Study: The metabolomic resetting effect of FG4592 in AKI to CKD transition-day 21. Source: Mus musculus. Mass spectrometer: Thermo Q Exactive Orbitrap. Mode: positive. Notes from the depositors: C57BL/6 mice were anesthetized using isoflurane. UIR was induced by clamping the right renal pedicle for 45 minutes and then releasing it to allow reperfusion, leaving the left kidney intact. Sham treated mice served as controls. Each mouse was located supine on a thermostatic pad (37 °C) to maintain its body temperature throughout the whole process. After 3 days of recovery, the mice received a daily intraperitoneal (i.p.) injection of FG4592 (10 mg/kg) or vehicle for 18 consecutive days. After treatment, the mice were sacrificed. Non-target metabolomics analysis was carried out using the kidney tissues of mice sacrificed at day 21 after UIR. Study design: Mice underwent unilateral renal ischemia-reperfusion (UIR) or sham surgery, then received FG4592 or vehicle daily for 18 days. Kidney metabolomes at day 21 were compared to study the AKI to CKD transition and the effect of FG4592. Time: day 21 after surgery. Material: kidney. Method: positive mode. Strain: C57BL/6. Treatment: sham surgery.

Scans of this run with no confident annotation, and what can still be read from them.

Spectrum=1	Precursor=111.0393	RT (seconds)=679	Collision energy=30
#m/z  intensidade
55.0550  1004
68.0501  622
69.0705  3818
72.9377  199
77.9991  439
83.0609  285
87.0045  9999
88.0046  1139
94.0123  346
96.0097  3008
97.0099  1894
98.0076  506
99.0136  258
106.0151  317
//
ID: No confident match or formula. The spectrum may be mixed.

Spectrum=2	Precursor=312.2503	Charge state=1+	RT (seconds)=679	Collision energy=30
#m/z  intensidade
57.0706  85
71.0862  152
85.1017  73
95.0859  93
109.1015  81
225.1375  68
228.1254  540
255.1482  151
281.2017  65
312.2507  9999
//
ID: Ion formula C16H35NNaO3+; adduct and structure open. This ion alone may not settle the call.

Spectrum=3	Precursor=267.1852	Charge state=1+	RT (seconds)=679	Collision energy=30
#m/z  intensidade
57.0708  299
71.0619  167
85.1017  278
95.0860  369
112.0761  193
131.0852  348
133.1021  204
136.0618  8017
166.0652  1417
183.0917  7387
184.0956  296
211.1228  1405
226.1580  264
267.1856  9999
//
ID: Best ion formula, uncertain: C18H23N2+.
Peak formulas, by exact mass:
267.1856 precursor
211.1228 C14H15N2+ loss of C4H8
183.0917 C12H11N2+ loss of C6H12
166.0652 C12H8N+
131.0852 C10H11+
95.0860 C7H11+
Possible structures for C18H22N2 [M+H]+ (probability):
CC(C)CC(C)N=C1C=CC(=Nc2ccccc2)C=C1 (20%)
not listed (80%)

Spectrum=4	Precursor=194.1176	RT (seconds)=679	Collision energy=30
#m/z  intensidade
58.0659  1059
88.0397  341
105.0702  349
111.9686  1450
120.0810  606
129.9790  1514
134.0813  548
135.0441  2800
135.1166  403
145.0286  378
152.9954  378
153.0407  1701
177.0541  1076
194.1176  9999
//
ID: Best ion formula, uncertain: C11H16NO2+.

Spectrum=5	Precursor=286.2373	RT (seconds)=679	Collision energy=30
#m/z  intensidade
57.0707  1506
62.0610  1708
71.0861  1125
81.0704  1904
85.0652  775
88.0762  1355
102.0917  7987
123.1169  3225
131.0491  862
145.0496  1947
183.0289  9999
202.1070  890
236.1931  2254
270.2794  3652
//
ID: Best ion formula, uncertain: C16H32NO3+. This spectrum alone may not be enough to confirm it.
Peak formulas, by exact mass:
123.1169 C9H15+
102.0917 C5H12NO+
88.0762 C4H10NO+
85.0652 C5H9O+
81.0704 C6H9+
71.0861 C5H11+
62.0610 C2H8NO+
57.0707 C4H9+
Possible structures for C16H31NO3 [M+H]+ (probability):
CC1NC(CCCCCCCCCC(=O)O)CCC1O (in silico) (13%)
not listed (87%)

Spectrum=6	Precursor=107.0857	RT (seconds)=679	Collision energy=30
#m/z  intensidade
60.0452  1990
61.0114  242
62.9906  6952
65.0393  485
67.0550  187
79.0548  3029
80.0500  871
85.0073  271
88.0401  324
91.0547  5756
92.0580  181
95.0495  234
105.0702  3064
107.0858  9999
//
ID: Ion formula C8H11+; adduct and structure open.

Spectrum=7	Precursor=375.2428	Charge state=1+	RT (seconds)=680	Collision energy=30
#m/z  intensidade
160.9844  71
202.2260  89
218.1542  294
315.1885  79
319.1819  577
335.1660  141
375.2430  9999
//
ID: Best ion formula, uncertain: C25H31N2O+. This scan alone may not settle the call.
Peak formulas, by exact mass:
375.2430 precursor
319.1819 C21H23N2O+ loss of C4H8
218.1542 C14H20NO+

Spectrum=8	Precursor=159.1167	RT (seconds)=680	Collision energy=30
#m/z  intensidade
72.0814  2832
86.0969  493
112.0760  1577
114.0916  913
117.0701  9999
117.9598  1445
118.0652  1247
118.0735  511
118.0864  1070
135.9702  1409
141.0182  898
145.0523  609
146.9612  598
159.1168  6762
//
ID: Best ion formula, uncertain: C12H15+. This spectrum alone may not be enough to confirm it. The spectrum may be mixed.
Peak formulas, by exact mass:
159.1168 precursor
117.0701 C9H9+ loss of C3H6

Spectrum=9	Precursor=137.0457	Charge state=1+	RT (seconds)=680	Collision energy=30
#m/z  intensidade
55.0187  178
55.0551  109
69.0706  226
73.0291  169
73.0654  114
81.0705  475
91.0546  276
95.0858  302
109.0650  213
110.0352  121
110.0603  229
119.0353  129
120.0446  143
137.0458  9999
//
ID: Ion formula C5H5N4O+; adduct and structure open.

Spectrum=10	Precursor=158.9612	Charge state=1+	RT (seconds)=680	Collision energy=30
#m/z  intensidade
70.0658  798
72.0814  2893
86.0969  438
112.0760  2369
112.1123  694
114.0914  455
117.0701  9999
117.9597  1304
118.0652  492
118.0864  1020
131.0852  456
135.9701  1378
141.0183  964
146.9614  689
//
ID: Unknown. The spectrum may be mixed.

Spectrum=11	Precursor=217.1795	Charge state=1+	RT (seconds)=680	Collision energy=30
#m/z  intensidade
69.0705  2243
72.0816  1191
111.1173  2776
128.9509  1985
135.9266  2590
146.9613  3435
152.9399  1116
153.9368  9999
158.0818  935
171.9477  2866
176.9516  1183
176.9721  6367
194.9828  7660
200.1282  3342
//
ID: Ion C12H25O3+, likely [M+H]+ of C12H24O3; structure open. Some main peaks are unassigned, so the spectrum may be mixed.

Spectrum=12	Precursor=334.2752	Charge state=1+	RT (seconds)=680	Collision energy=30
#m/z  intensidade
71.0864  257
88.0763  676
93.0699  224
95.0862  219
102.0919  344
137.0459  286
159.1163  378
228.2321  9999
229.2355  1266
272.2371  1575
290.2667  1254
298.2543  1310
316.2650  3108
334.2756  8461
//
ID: Best ion formula, uncertain: C21H36NO2+.
Peak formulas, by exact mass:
334.2756 precursor
316.2650 C21H34NO+ loss of H2O
298.2543 C21H32N+ loss of 2 H2O
272.2371 C19H30N+ loss of C2H6O2
228.2321 C14H30NO+
88.0763 C4H10NO+

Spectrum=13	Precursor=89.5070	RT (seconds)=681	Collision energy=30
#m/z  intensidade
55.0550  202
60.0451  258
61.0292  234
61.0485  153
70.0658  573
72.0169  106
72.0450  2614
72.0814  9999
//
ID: Unknown. The spectrum may be mixed.

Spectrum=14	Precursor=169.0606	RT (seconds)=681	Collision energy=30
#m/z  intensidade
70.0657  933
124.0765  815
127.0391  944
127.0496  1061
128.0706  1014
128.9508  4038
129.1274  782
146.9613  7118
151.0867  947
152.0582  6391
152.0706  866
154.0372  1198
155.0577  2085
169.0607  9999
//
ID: Ion C7H9N2O3+, likely [M+H]+ of C7H8N2O3; structure open.

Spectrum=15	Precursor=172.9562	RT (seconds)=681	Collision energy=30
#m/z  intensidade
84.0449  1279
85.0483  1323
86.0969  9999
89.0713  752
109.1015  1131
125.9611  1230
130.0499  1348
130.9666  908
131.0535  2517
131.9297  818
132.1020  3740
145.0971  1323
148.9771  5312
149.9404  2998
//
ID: Unknown.

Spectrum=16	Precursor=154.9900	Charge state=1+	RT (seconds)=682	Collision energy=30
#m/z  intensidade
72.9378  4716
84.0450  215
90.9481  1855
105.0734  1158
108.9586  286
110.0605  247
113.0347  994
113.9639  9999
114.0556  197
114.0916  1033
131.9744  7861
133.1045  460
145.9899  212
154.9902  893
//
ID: Reads as inorganic or metal-containing ion.

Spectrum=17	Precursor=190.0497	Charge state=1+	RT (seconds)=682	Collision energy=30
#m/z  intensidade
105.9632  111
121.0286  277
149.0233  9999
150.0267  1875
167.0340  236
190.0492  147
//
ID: Best ion formula, uncertain: C10H8NO3+.
Peak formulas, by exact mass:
190.0492 precursor
149.0233 C8H5O3+ loss of C2H3N

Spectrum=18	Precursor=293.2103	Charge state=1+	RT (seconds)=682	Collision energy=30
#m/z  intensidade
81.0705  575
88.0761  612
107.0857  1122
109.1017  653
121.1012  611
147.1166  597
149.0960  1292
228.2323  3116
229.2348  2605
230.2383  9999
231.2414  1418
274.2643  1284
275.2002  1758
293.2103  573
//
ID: Best ion formula, uncertain: C18H29O3+.

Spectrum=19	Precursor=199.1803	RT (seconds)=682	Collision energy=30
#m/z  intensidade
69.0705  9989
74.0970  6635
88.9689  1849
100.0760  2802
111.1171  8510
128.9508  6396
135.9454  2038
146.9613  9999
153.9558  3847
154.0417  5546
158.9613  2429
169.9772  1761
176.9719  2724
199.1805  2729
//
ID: Ion C11H23N2O+, likely [M+H]+ of C11H22N2O; structure open. Some main peaks are unassigned, so the spectrum may be mixed. The spectrum may be mixed.

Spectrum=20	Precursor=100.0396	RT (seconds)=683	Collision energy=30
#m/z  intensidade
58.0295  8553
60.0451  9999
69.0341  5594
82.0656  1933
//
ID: Ion C4H6NO2+, likely [M+H]+ of C4H5NO2; structure open. The spectrum may be mixed.
Peak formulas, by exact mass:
58.0295 C2H4NO+ loss of C2H2O

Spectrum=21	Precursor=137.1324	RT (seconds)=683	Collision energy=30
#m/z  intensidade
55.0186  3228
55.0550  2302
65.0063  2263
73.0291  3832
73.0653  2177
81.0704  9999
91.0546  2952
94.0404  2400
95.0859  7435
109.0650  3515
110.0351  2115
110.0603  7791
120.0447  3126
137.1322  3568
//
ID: Ion formula C10H17+; adduct and structure open. The spectrum may be mixed.

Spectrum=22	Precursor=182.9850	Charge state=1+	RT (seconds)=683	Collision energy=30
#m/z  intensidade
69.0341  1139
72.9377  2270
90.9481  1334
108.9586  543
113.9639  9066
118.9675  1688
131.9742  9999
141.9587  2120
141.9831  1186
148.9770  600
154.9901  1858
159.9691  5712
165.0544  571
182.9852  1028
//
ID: Reads as inorganic or metal-containing ion. This scan alone may not settle the call.

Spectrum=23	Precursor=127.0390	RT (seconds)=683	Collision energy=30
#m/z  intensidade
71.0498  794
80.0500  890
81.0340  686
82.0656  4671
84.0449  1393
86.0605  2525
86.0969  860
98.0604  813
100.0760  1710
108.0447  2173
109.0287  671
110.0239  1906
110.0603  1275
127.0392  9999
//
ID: Neutral losses: H2O to 109.0287, CH2O2 to 81.0340. By mass alone: 109.0287 C6H5O2+, 81.0340 C5H5O+, 71.0498 C4H7O+.

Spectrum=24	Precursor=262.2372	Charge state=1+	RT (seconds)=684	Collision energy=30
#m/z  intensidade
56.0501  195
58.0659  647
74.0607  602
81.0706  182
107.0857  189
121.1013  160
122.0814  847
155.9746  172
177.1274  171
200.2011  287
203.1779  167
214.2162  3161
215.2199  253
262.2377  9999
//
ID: [M+H]+ of C14H31NO3; a weak lead is N,N-bis(2-hydroxyethyl)decan-1-amine oxide, CCCCCCCCCC[N+]([O-])(CCO)CCO or something close to it.
Peak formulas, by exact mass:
262.2377 precursor
214.2162 C13H28NO+ loss of CH4O2
200.2011 C12H26NO+ loss of C2H6O2
122.0814 C4H12NO3+
121.1013 C9H13+
107.0857 C8H11+
81.0706 C6H9+
74.0607 C3H8NO+
58.0659 C3H8N+
56.0501 C3H6N+
Possible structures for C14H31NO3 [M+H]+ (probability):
N,N-bis(2-hydroxyethyl)decan-1-amine oxide, CCCCCCCCCC[N+]([O-])(CCO)CCO (59%)
not listed (41%)

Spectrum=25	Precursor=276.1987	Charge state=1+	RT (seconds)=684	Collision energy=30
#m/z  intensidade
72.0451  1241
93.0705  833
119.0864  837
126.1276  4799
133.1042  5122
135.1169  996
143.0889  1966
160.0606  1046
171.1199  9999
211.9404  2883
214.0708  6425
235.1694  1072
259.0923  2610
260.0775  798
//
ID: By mass alone: 126.1276 C8H16N+, 72.0451 C3H6NO+.

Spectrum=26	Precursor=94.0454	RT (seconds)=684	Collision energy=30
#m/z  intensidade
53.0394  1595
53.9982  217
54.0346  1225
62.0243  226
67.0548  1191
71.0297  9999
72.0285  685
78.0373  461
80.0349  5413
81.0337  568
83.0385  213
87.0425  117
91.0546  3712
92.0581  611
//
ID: No confident match or formula.

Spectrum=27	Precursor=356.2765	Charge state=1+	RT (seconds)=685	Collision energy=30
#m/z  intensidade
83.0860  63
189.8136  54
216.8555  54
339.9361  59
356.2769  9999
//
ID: Ion formula C18H39NNaO4+; adduct and structure open. This ion alone may not settle the call.

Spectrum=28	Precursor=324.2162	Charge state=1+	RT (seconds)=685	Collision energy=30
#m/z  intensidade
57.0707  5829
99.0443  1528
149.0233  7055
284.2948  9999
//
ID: Best ion formula, uncertain: C18H30NO4+.
Peak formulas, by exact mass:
149.0233 C8H5O3+
99.0443 C5H7O2+
57.0707 C4H9+

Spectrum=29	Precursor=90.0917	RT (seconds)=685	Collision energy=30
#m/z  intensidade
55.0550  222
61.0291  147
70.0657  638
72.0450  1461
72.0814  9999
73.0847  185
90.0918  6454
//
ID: Likely Dimethylethanolamine, CN(C)CCO (C4H11NO, [M+H]+). The spectrum may be mixed.
Peak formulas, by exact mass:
90.0918 precursor
72.0814 C4H10N+ loss of H2O
Possible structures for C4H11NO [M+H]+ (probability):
Dimethylethanolamine, CN(C)CCO (76%)
not listed (24%)
